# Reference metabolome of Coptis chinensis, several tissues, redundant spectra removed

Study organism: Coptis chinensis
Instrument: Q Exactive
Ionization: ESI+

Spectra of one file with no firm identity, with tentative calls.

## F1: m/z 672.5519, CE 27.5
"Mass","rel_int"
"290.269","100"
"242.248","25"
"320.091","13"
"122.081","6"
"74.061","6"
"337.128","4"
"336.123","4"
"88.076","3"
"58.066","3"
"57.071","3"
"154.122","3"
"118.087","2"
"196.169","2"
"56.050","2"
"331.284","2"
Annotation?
By mass alone: 122.081 C4H12NO3+. Ranked ion formulas (unconfirmed): C37H74N3O7+ (85% of fragment height).

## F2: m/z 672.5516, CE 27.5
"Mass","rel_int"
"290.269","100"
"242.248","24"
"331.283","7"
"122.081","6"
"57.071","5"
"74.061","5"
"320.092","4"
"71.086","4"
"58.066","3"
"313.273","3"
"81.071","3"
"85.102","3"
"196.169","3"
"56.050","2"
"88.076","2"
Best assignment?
By mass alone: 122.081 C4H12NO3+. Ranked ion formulas (unconfirmed): C37H74N3O7+ (75% of fragment height).

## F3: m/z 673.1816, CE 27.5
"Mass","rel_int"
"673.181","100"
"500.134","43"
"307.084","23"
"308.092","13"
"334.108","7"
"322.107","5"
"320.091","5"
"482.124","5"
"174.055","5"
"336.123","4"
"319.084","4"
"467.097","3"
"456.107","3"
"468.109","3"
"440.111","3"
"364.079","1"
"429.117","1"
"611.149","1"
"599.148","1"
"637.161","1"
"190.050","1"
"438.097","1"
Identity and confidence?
Ranked ion formulas (unconfirmed): C38H29N2O10+ (92% of fragment height).

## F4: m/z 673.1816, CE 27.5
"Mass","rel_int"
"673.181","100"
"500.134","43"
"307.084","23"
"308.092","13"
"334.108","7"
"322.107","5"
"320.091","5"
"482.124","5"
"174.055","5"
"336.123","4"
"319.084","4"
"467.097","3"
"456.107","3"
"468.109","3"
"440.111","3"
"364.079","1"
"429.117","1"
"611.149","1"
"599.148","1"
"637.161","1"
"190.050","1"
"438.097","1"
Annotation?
Ranked ion formulas (unconfirmed): C38H29N2O10+ (92% of fragment height).

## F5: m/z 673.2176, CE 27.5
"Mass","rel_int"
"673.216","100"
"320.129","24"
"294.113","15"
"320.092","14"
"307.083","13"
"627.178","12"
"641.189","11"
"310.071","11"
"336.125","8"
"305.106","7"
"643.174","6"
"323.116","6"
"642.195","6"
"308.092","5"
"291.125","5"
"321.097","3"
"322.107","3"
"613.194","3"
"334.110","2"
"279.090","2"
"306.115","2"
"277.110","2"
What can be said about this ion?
Losses from the precursor: C2H6O to 627.178. Ranked ion formulas (unconfirmed): C39H33N2O9+ (86% of fragment height).

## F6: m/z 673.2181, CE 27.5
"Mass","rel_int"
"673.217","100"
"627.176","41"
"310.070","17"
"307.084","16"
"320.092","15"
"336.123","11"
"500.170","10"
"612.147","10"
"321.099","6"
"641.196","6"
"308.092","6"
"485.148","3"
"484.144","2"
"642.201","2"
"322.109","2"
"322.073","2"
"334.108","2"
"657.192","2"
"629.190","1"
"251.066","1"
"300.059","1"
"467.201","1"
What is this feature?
Losses from the precursor: C2H6O to 627.176. Ranked ion formulas (unconfirmed): C39H33N2O9+ (86% of fragment height).

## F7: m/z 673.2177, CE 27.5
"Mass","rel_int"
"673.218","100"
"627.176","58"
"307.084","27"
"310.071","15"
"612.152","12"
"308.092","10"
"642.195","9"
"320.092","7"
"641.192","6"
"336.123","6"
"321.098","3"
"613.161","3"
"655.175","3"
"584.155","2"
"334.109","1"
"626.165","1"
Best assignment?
Losses from the precursor: CH4O to 641.192, C2H6O to 627.176. Ranked ion formulas (unconfirmed): C39H33N2O9+ (83% of fragment height).

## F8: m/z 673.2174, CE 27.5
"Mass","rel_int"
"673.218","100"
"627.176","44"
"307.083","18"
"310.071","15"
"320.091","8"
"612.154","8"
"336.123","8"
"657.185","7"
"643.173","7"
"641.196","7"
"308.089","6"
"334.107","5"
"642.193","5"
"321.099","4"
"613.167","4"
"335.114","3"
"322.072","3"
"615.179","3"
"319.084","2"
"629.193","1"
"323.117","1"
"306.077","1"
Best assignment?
Losses from the precursor: C2H6O to 627.176. Ranked ion formulas (unconfirmed): C39H33N2O9+ (87% of fragment height).

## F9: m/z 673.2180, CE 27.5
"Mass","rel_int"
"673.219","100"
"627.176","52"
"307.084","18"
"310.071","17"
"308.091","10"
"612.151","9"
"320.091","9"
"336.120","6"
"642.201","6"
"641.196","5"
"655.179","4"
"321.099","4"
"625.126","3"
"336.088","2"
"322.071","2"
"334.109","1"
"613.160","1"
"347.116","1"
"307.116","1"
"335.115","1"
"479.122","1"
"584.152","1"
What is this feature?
Losses from the precursor: C2H6O to 627.176. Ranked ion formulas (unconfirmed): C39H33N2O9+ (85% of fragment height).

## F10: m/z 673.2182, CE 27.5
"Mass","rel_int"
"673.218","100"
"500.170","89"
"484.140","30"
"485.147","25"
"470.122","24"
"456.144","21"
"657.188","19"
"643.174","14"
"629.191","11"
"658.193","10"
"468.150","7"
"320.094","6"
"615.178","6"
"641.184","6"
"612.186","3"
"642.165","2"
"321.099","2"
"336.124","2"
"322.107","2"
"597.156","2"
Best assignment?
Ranked ion formulas (unconfirmed): C39H33N2O9+ (92% of fragment height).

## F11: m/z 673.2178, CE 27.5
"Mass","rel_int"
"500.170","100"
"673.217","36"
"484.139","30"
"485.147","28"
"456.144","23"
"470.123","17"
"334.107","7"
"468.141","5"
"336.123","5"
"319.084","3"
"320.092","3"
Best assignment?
Ranked ion formulas (unconfirmed): C39H33N2O9+ (98% of fragment height).

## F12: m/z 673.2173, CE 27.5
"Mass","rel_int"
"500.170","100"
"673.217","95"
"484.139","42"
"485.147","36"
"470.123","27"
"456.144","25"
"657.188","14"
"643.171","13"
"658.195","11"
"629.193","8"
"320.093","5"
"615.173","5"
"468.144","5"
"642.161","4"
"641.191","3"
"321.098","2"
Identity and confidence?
Ranked ion formulas (unconfirmed): C39H33N2O9+ (91% of fragment height).

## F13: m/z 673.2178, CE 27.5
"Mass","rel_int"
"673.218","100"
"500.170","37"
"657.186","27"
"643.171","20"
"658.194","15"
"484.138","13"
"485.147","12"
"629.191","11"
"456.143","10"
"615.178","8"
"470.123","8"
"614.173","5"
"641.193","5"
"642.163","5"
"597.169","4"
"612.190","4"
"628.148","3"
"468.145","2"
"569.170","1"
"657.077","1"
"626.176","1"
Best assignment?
Losses from the precursor: CH4O to 641.193. Ranked ion formulas (unconfirmed): C39H33N2O9+ (89% of fragment height).

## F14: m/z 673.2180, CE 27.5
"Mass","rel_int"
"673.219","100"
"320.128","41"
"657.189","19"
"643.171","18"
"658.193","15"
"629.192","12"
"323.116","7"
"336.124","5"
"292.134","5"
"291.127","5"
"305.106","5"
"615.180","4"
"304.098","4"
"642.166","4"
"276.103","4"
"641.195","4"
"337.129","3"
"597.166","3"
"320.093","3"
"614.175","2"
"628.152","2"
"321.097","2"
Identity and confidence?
Tentative composition C37H35ClN4NaO5+. Confidence 0.60.
Annotated peaks: 276.103: C18H14NO2+; 291.127: C16H20ClN2O+; 292.134: C19H18NO2+; 304.098: C19H14NO3+; 320.128: C20H18NO3+; 597.166: C34H27ClN4NaO3+; 629.192: C35H31ClN4NaO4+; 641.195: C36H31ClN4NaO4+; 643.171: C35H29ClN4NaO5+; 657.189: C36H31ClN4NaO5+; 673.219: C37H35ClN4NaO5+ precursor

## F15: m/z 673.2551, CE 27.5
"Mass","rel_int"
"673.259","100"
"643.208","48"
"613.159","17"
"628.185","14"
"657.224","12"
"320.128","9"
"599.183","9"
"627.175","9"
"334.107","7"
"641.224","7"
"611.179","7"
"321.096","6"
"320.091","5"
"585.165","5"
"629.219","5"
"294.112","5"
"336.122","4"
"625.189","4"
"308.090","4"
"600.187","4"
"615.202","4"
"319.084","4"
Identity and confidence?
C40H37N2O8+; most likely C40H36N2O8 as [M+H]+. No structure assigned. Confidence 0.75.
Annotated peaks: 294.112: C18H16NO3+; 320.091: C19H14NO4+; 320.128: C20H18NO3+; 334.107: C20H16NO4+; 336.122: C20H18NO4+; 585.165: C35H25N2O7+; 599.183: C36H27N2O7+; 611.179: C37H27N2O7+; 615.202: C38H31O8+; 629.219: C39H33O8+; 643.208: C38H31N2O8+; 657.224: C39H33N2O8+; 673.259: C40H37N2O8+ precursor
Chance of each structure for C40H36N2O8 [M+H]+: COC1=CC2=C3C=c4ccc(OC)c(OC)c4=CN3CCC2=C(C2=C3CCN4C=c5c(OC)c(OC)ccc5=CC4=C3C=C(OC)C2=O)C1=O, p=0.38; none of these, p=0.62

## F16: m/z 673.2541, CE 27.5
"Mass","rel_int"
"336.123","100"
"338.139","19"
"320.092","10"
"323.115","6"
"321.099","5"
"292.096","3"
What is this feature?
Ranked ion formulas (unconfirmed): C40H37N2O8+ (100% of fragment height).

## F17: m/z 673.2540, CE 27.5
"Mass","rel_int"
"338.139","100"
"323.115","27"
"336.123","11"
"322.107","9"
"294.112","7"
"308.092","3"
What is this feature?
Ranked ion formulas (unconfirmed): C40H37N2O8+ (100% of fragment height).

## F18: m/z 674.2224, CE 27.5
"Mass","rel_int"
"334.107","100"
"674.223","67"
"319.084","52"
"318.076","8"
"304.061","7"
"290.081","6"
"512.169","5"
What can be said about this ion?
Ranked ion formulas (unconfirmed): C36H36NO12+ (100% of fragment height).

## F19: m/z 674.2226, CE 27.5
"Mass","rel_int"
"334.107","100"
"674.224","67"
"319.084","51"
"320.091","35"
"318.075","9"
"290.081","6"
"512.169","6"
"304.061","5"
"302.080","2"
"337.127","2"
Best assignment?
Ranked ion formulas (unconfirmed): C34H37NNaO12+ (100% of fragment height).

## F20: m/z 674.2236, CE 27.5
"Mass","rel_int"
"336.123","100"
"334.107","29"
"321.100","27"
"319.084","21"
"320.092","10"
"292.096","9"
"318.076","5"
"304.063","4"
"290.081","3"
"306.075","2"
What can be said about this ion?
Ranked ion formulas (unconfirmed): C36H36NO12+ (100% of fragment height). If C36H36NO12+: fragments: 336.123 C20H18NO4+, 334.107 C20H16NO4+, 320.092 C19H14NO4+, 318.076 C19H12NO4+, 292.096 C18H14NO3+.

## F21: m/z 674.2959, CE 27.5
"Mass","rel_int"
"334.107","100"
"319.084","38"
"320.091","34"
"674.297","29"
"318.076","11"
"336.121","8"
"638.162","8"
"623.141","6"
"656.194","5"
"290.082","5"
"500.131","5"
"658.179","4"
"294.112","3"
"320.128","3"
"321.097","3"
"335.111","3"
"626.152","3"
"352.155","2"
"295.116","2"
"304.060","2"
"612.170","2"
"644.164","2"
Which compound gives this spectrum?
Ranked ion formulas (unconfirmed): C31H49NO13P+ (75% of fragment height).

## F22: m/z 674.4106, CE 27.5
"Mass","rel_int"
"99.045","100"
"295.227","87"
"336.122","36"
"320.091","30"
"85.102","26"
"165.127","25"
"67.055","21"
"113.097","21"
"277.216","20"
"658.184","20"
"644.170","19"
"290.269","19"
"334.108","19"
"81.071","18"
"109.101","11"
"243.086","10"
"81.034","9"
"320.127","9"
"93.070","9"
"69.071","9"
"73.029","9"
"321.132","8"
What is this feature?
Tentative composition C34H60NO12+. Confidence 0.82.
Annotated peaks: 67.055: C5H7+; 73.029: C3H5O2+; 81.034: C5H5O+; 81.071: C6H9+; 85.102: C6H13+; 93.070: C7H9+; 99.045: C5H7O2+; 109.101: C8H13+; 113.097: C7H13O+; 165.127: C11H17O+; 243.086: C11H15O6+; 277.216: C18H29O2+; 290.269: C16H36NO3+; 295.227: C18H31O3+; 320.091: C19H14NO4+; 334.108: C20H16NO4+; 336.122: C20H18NO4+
